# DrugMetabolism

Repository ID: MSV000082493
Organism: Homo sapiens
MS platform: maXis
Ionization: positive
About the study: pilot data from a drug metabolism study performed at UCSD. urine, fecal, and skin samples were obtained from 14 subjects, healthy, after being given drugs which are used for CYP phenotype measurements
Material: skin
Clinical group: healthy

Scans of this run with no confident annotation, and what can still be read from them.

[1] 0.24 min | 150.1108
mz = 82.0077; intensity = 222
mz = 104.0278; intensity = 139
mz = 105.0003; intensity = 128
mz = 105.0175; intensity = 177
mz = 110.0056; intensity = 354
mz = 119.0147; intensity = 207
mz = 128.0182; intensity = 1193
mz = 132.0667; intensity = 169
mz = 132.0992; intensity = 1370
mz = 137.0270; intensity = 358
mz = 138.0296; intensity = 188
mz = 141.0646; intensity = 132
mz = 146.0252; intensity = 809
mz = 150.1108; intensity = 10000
Losses from the precursor: H2O to 132.0992.

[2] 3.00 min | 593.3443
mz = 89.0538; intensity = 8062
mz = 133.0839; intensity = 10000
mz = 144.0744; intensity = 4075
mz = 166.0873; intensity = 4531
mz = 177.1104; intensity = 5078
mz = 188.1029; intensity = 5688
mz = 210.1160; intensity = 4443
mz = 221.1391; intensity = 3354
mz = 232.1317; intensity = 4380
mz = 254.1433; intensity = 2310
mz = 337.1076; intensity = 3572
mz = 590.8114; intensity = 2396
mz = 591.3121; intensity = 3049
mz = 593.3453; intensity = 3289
Low-mass fragments fit 144.0744 C5H10N3O2+.

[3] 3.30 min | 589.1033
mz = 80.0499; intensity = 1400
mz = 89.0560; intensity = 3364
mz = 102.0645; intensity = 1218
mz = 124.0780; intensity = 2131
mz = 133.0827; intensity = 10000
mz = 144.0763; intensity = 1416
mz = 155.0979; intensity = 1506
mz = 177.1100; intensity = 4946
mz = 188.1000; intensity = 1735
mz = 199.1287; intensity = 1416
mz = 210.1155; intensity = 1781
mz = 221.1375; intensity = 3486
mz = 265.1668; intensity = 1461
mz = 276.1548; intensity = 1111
Low-mass fragments fit 102.0645 C3H8N3O+, 80.0499 C5H6N+.

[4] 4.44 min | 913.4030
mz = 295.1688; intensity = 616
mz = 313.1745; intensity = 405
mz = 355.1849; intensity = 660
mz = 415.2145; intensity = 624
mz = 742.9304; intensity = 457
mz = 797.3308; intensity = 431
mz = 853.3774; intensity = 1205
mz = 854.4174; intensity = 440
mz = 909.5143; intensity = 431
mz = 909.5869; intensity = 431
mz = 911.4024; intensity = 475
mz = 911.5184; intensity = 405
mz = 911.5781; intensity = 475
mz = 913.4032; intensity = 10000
Losses from the precursor: C2H4O2 to 853.3774.

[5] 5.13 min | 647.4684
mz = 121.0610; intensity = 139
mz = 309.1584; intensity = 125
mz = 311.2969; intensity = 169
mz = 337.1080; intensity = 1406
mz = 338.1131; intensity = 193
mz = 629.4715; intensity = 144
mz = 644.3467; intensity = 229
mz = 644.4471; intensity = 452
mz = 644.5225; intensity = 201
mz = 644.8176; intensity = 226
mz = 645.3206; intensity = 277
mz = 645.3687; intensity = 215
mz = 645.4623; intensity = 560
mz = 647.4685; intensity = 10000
Unassigned.

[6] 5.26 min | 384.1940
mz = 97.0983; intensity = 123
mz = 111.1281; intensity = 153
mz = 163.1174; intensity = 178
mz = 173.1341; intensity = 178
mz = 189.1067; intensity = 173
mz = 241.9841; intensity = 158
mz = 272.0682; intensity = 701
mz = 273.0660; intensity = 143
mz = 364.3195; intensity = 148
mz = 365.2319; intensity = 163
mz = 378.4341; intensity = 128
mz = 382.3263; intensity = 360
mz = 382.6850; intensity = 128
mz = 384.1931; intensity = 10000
Tentative composition C24H27NNaO2+. A better scan would help confirm this.

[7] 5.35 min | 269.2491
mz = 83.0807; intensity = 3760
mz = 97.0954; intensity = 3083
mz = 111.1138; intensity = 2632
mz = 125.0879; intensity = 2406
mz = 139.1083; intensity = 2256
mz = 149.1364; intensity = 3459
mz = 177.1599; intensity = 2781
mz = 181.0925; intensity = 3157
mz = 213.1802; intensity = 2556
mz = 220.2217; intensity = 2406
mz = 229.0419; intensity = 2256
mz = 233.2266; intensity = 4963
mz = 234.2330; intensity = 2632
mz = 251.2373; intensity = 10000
Tentative composition C17H33O2+. Some main peaks are unassigned, so the spectrum may be mixed.

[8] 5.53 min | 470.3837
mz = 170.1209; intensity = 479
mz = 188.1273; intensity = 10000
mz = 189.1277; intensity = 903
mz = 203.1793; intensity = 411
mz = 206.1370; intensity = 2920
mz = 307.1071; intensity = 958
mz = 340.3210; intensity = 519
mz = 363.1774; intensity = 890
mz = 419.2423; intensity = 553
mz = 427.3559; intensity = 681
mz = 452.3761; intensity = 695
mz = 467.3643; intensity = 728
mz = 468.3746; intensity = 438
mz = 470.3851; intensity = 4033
Likely formula C27H51NO5 ([M+H]+, ion C27H52NO5+). Likely class: Fatty Acyls. (p = 0.89).
Fragment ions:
- 470.3851: C27H52NO5+ precursor
- 452.3761: C27H50NO4+ (H2O lost)
- 340.3210: C21H42NO2+ (C6H10O3 lost)
- 206.1370: C9H20NO4+
- 203.1793: C15H23+
- 188.1273: C9H18NO3+
